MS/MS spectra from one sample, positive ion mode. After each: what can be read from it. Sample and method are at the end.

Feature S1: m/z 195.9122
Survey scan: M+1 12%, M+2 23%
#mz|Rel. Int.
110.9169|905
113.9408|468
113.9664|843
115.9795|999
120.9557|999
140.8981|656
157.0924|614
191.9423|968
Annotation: Likely inorganic or metal-containing ion. A better scan would help confirm this. Elutes at 816 s. Energy setting: 15.

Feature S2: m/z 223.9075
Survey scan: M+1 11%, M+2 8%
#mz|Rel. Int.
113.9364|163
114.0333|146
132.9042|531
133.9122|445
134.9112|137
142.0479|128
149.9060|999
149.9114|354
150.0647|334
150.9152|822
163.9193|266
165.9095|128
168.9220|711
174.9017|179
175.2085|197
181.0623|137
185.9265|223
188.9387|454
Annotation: Likely inorganic or metal-containing ion. A better scan would help confirm this. Elutes at 899 s. Energy setting: 15.

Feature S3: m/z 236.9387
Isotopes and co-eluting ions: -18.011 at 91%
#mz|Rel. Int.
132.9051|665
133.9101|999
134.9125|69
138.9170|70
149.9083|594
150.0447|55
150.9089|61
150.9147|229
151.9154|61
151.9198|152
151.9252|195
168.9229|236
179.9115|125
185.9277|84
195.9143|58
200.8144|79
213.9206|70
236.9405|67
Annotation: Likely inorganic or metal-containing ion. Elutes at 872 s. Energy setting: 15.

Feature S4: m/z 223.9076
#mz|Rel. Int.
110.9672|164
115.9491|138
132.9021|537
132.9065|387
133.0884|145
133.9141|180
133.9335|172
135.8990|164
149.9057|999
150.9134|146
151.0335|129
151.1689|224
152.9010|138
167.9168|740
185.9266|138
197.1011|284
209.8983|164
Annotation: Likely inorganic or metal-containing ion. A better scan would help confirm this. Elutes at 881 s. Energy setting: 15.

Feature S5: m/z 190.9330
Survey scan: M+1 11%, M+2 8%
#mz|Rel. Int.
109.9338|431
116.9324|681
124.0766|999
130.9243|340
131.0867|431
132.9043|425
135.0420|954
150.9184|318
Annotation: Likely inorganic or metal-containing ion. A better scan would help confirm this. Elutes at 891 s. Energy setting: 15.

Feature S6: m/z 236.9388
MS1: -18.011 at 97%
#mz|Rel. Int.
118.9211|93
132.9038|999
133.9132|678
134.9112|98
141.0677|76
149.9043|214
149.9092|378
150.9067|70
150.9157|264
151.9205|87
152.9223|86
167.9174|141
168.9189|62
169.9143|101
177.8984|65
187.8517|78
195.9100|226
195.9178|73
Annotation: Likely inorganic or metal-containing ion. Elutes at 854 s. Energy setting: 15.

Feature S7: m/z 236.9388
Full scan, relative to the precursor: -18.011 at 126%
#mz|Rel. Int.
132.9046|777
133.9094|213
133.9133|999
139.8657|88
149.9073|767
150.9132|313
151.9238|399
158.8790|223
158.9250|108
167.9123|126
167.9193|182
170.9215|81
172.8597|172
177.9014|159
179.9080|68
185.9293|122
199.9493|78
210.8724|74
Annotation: Likely inorganic or metal-containing ion. A better scan would help confirm this. Elutes at 819 s. Energy setting: 15.

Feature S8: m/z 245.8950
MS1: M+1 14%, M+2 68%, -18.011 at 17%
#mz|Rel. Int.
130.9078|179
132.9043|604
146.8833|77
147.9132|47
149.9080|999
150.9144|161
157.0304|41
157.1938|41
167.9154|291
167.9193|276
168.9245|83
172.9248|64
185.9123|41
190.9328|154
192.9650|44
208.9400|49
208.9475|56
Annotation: Likely inorganic or metal-containing ion. Elutes at 827 s. Energy setting: 15.

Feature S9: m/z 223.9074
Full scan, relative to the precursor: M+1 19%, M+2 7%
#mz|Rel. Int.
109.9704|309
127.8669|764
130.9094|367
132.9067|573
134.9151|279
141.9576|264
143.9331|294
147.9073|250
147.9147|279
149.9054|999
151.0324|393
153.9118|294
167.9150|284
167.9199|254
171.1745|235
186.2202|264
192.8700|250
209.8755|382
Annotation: Likely inorganic or metal-containing ion. A better scan would help confirm this. Elutes at 827 s. Energy setting: 15.

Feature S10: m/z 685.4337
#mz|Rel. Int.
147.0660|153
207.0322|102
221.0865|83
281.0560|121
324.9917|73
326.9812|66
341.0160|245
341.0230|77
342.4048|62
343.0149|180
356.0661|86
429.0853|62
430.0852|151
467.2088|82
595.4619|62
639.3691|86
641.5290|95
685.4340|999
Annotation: Ion formula C42H63NaO4P+; adduct and structure open. Another ion of the same compound would help confirm this. The spectrum may be mixed. Elutes at 771 s. Energy setting: 15.

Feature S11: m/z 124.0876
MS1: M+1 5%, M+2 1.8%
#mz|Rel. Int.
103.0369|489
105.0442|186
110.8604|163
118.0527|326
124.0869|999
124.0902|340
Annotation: Ion formula probably C6H10N3+. A better scan would help confirm this. Elutes at 769 s. Energy setting: 15.

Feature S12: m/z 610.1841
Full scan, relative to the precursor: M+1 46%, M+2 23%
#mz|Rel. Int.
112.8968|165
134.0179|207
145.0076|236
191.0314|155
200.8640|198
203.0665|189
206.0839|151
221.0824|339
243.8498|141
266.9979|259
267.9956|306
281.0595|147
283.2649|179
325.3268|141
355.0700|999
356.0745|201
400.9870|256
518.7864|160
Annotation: Likely siloxane background ion. A better scan would help confirm this. Elutes at 756 s. Energy setting: 15.

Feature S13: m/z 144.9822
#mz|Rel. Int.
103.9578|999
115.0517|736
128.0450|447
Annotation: Ion formula probably C5H2N2NaS+. A better scan would help confirm this. Much of the strong signal is not assigned to this ion. The spectrum may be mixed. Elutes at 752 s. Energy setting: 15.

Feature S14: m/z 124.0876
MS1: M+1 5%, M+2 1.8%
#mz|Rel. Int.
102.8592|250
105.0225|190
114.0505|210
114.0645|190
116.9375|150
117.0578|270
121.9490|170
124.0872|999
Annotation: Ion formula probably C6H10N3+. A better scan would help confirm this. Much of the strong signal is not assigned to this ion. Elutes at 786 s. Energy setting: 15.

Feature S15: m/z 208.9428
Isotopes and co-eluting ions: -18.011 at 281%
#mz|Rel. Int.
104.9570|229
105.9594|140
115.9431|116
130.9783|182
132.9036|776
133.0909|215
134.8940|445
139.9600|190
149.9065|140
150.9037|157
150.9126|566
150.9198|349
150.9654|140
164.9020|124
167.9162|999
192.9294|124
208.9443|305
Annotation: Likely inorganic or metal-containing ion. A better scan would help confirm this. Elutes at 862 s. Energy setting: 15.

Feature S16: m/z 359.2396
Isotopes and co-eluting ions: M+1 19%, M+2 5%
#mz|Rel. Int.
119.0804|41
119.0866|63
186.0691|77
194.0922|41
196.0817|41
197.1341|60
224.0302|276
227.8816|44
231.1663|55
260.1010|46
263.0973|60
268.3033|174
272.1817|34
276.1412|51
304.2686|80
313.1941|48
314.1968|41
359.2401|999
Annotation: Fragments with one fitting formula: 119.0866 C9H11+, 119.0804 C4H11N2O2+. No confident formula. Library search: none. Elutes at 747 s. Energy setting: 15.

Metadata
Mass spectrometer: Waters SYNAPT G2-S
